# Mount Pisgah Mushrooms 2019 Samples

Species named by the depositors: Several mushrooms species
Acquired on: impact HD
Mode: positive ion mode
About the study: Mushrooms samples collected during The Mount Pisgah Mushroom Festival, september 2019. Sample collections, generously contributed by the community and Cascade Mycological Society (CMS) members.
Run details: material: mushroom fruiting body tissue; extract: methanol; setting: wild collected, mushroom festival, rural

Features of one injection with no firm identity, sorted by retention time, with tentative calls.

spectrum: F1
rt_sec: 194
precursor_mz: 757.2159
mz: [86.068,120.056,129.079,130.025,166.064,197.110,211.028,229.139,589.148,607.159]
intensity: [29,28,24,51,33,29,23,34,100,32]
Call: Unassigned.

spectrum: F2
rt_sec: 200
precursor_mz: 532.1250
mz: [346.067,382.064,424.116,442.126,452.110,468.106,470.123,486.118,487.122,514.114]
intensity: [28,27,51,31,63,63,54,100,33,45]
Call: Best ion formula, uncertain: C28H22NO10+. (p = 0.60).
Fragment ions: 514.114: C28H20NO9+ (H2O lost); 486.118: C27H20NO8+ (CH2O2 lost); 470.123: C27H20NO7+ (CH2O3 lost); 468.106: C27H18NO7+ (CH2O2 + H2O lost); 452.110: C24H20O9+•; 346.067: C17H14O8+•

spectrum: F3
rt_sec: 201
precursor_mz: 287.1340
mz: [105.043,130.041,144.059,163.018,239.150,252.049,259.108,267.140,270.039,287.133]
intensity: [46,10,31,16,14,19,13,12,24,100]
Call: Unassigned.
